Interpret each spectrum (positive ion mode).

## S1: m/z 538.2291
359.1491	51	C20H23O6+ (C6H13NO5 lost)
341.1386	100	C20H21O5+ (C6H15NO6 lost)
323.1279	28
305.1172	8
291.1016	15	C19H15O3+
263.1073	4	C18H15O2+
223.0968	7	C12H15O4+
163.0755	16	C10H11O2+
137.0598	95	C8H9O2+
131.0493	4	C9H7O+
85.0290	8	C4H5O2+
Which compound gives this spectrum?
[M+NH4]+ of C26H32O11; a weak lead is Matairesinoside, COc1cc(CC2COC(=O)C2Cc2ccc(OC3OC(CO)C(O)C(O)C3O)c(OC)c2)ccc1O or something close to it. Class: Lignan glycosides. Retention time: 301 s.
Possible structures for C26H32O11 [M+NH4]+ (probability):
- Matairesinoside, COc1cc(CC2COC(=O)C2Cc2ccc(OC3OC(CO)C(O)C(O)C3O)c(OC)c2)ccc1O 0.53
- Styraxlignolide d, COc1cc(CC2C(=O)OCC2Cc2ccc(OC3OC(CO)C(O)C(O)C3O)c(OC)c2)ccc1O 0.08
- other 0.39

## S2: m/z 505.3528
469.3306	25	C30H45O4+ (2 H2O lost)
451.3224	45	C30H43O3+ (3 H2O lost)
430.1609	43
423.3264	32	C29H43O2+ (CH6O4 lost)
405.3176	36	C29H41O+ (CH8O5 lost)
291.1205	100
281.1504	20
277.1054	32
221.1540	32	C14H21O2+
209.1534	32	C13H21O2+
205.1590	88	C14H21O+
203.1797	87	C15H23+
203.1432	40	C14H19O+
201.1638	63	C15H21+
199.1484	19	C15H19+
191.1434	24	C13H19O+
189.1641	31	C14H21+
189.0909	26	C12H13O2+
187.1483	86	C14H19+
175.1484	31	C13H19+
173.1324	44	C13H17+
165.0910	42	C10H13O2+
Best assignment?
C30H49O6+; most likely C30H48O6 as [M+H]+. No structure assigned. Retention time: 303 s.

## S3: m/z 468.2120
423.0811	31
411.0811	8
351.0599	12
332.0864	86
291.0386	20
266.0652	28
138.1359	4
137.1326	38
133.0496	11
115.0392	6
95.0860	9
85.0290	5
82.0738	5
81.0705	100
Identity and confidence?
Fragments with one fitting formula: 137.1326 C10H17+, 115.0392 C5H7O3+, 95.0860 C7H11+, 85.0290 C4H5O2+, 81.0705 C6H9+. Formula candidates: C21H36NNaO7P+ 0.15. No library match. Retention time: 303 s.

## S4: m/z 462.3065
237.1849	22	C15H25O2+
219.1745	94	C15H23O+
201.1639	13	C15H21+
169.1222	7	C10H17O2+
167.1432	100	C11H19O+
159.1170	6	C12H15+
151.1120	5	C10H15O+
149.1325	19	C11H17+
147.1169	10	C11H15+
145.1011	7	C11H13+
143.1068	58	C8H15O2+
133.1013	72	C10H13+
127.1118	7	C8H15O+
125.0963	19	C8H13O+
121.1013	6	C9H13+
109.1016	6	C8H13+
107.0859	5	C8H11+
95.0861	6	C7H11+
81.0706	5	C6H9+
71.0498	9	C4H7O+
Annotation?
C23H44NO8+; most likely C23H40O8 as [M+NH4]+. No structure assigned. Retention time: 304 s.

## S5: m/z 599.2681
599.2676	29	C27H44NaO13+ precursor
437.2150	100	C21H34NaO8+ (C6H10O5 lost)
203.0528	42	C6H12NaO6+
Annotation?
Ion formula probably C27H44NaO13+. Retention time: 305 s.
Possible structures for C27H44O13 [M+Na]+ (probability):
- Atractyloside I, CC1=C(OC2OC(CO)C(O)C(O)C2O)C(=O)CC2(C)CCC(C(C)(C)OC3OC(CO)C(O)C(O)C3O)CC12 0.28
- other 0.72

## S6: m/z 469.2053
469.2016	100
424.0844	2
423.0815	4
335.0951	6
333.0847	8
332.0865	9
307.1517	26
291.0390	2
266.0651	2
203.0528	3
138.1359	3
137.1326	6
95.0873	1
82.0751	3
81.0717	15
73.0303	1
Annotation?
Precursor loses C6H10O5 to 307.1517. Fragments with one fitting formula: 137.1326 C10H17+. No confident formula. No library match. Retention time: 306 s.

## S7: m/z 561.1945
561.1937	100	C26H34NaO12+ precursor
479.4376	2
399.1413	14	C20H24NaO7+ (C6H10O5 lost)
365.1204	4	C16H22NaO8+ (C10H12O4 lost)
364.1134	23	C16H21NaO8+•
360.9527	2
202.0594	6	C10H11NaO3+•
201.0516	7	C10H10NaO3+
171.1939	2
116.1090	1
98.0628	2
78.9011	2
Best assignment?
C26H34NaO12+; most likely C26H34O12 as [M+Na]+. No structure assigned. Class: Lignan glycosides. Retention time: 307 s.
Possible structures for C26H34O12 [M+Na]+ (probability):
- Citrusin A, COc1cc(C=CCO)ccc1OC(CO)C(O)c1ccc(OC2OC(CO)C(O)C(O)C2O)c(OC)c1 0.17
- other 0.83

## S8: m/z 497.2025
497.1976	7	C24H33O11+ precursor
325.1646	13	C17H25O6+ (C7H8O5 lost)
264.1124	6
199.1331	25	C11H19O3+
185.1537	22	C11H21O2+
181.1224	100	C11H17O2+
167.1431	12	C11H19O+
163.1119	63	C11H15O+
153.1275	47	C10H17O+
145.1014	17	C11H13+
139.1120	9	C9H15O+
137.1325	17	C10H17+
135.1169	22	C10H15+
127.0388	9	C6H7O3+
121.1015	8	C9H13+
109.0651	9	C7H9O+
109.0289	8	C6H5O2+
107.0859	16	C8H11+
97.0288	8	C5H5O2+
95.0860	8	C7H11+
85.0290	8	C4H5O2+
81.0705	28	C6H9+
Identity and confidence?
Ion formula probably C24H33O11+. This scan alone may not settle the call. Retention time: 308 s.

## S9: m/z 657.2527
657.2521	100	C32H42NaO13+ precursor
637.8782	2
558.0979	2
460.1749	3
429.1530	20
415.1364	18	C20H24NaO8+
335.1198	3	C10H23O12+
334.8034	2
249.0734	3	C11H14NaO5+
247.0945	6	C12H16NaO4+
234.0865	8	C11H15NaO4+•
205.0474	28	C9H10NaO4+
165.0912	6	C10H13O2+
117.0877	2
Which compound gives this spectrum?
C32H42NaO13+; most likely C32H42O13 as [M+Na]+. No structure assigned. Retention time: 310 s.
Possible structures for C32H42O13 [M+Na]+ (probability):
- COc1cc(C(O)C(CO)Oc2c(OC)cc(C(O)C(CO)Oc3c(OC)cc(CCCO)cc3OC)cc2OC)ccc1O (in silico) 0.13
- other 0.87

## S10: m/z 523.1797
523.1807	63	C23H32NaO12+ precursor
403.1576	39	C16H28NaO10+ (C7H4O2 lost)
385.1852	4
385.1467	100	C16H26NaO9+ (C7H6O3 lost)
345.2422	20
335.1070	9
165.0909	18	C10H13O2+
138.0200	4
137.0597	7	C8H9O2+
Best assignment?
Ion formula probably C23H32NaO12+. This scan alone may not settle the call. Retention time: 310 s.

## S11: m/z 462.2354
237.1851	28	C15H25O2+
219.1745	100	C15H23O+
201.1640	12	C15H21+
169.1224	7	C10H17O2+
167.1432	95	C11H19O+
161.1326	4	C12H17+
159.1170	5	C12H15+
151.1119	7	C10H15O+
149.1326	13	C11H17+
147.1169	8	C11H15+
145.1013	5	C11H13+
145.0496	4	C6H9O4+
143.1068	55	C8H15O2+
133.1014	52	C10H13+
133.0497	12	C5H9O4+
127.1119	6	C8H15O+
125.0963	16	C8H13O+
115.0394	8	C5H7O3+
97.0290	4	C5H5O2+
95.0859	4	C7H11+
81.0706	5	C6H9+
71.0499	5	C4H7O+
Best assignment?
C21H36NO10+; most likely C21H32O10 as [M+NH4]+. No structure assigned. This scan alone may not settle the call. Retention time: 311 s.

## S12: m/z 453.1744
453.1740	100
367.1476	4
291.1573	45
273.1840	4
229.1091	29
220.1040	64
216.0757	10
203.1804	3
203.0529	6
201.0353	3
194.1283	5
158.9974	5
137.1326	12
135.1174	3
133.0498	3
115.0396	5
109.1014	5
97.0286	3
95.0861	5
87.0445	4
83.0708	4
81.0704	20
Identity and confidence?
Ion formula probably C20H30NaO10+. This scan alone may not settle the call. Retention time: 314 s.

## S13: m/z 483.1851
483.1845	100	C21H32NaO11+ precursor
335.1501	2	C18H23O6+ (C3H9NaO5 lost)
335.0891	7
317.0845	49	C11H18NaO9+ (C10H14O2 lost)
Identity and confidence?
Ion formula probably C21H32NaO11+. This scan alone may not settle the call. Retention time: 314 s.

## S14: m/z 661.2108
661.2103	77	C30H38NaO15+ precursor
499.1573	26	C24H28NaO10+ (C6H10O5 lost)
379.1367	100	C17H24NaO8+
Which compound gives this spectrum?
Ion formula probably C30H38NaO15+. Retention time: 321 s.

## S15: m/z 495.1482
495.1475	100	C21H28NaO12+ precursor
375.1265	99	C14H24NaO10+ (C7H4O2 lost)
357.1163	75	C14H22NaO9+ (C7H6O3 lost)
262.1333	5
213.0734	4	C8H14NaO5+
Best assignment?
C21H28NaO12+; most likely C21H28O12 as [M+Na]+. No structure assigned. This scan alone may not settle the call. Retention time: 321 s.

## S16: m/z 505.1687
505.1682	100	C23H30NaO11+ precursor
487.1572	26	C23H28NaO10+ (H2O lost)
469.1480	40
351.1420	5	C16H24NaO7+ (C7H6O4 lost)
335.1467	3	C16H24NaO6+ (C7H6O5 lost)
335.1135	3	C17H19O7+ (C6H11NaO4 lost)
333.1290	3
165.0905	2	C10H13O2+
137.0598	4	C8H9O2+
81.0705	5	C6H9+
79.9040	2
Which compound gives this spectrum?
Ion formula probably C23H30NaO11+. Retention time: 322 s.

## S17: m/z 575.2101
575.2101	100	C27H36NaO12+ precursor
492.1272	5
413.1589	12	C21H26NaO7+ (C6H10O5 lost)
412.2397	5
364.1121	23	C16H21NaO8+•
335.1611	6	C20H24NaO3+
335.1273	8	C19H20NaO4+
335.0935	7
334.1118	4
225.7989	4
202.0604	7	C10H11NaO3+•
201.0522	9	C10H10NaO3+
66.0648	4
Best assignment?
Ion formula probably C27H36NaO12+. Retention time: 325 s.

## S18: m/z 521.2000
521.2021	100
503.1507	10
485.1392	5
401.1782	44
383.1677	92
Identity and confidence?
Ion formula probably C26H33O11+. This scan alone may not settle the call. Retention time: 330 s.

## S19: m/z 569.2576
569.2562	100	C26H42NaO12+ precursor
335.1433	5
335.1000	6
317.0846	73	C11H18NaO9+
275.1615	19	C15H24NaO3+
Which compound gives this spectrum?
Composition C26H42NaO12+; not identified further. This scan alone may not settle the call. Retention time: 333 s.

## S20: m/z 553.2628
553.2618	100	C26H42NaO11+ precursor
391.2081	3	C20H32NaO6+ (C6H10O5 lost)
335.0949	24	C11H20NaO10+
333.0797	46	C11H18NaO10+
Best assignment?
Ion formula probably C26H42NaO11+. Retention time: 334 s.

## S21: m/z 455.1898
455.1880	100	C20H32NaO10+ precursor
411.1990	48	C19H32NaO8+ (CO2 lost)
373.0440	5
369.1875	7	C17H30NaO7+ (C3H2O3 lost)
355.0341	2
293.1735	5	C15H26NaO4+ (C5H6O6 lost)
289.0542	2	C9H14NaO9+ (C11H18O lost)
What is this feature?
C20H32NaO10+; most likely C20H32O10 as [M+Na]+. No structure assigned. Retention time: 335 s.

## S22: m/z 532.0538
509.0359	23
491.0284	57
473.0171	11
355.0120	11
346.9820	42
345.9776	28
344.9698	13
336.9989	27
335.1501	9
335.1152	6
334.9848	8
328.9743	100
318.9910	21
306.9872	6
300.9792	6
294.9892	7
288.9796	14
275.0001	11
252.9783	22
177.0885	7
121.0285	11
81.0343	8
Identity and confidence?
Precursor loses C8H13NO5 to 328.9743. Fragments with one fitting formula: 81.0343 C5H5O+. No confident formula. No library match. Retention time: 335 s.

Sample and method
Source: Quercus rubra
Acquired on: Orbitrap Fusion
Study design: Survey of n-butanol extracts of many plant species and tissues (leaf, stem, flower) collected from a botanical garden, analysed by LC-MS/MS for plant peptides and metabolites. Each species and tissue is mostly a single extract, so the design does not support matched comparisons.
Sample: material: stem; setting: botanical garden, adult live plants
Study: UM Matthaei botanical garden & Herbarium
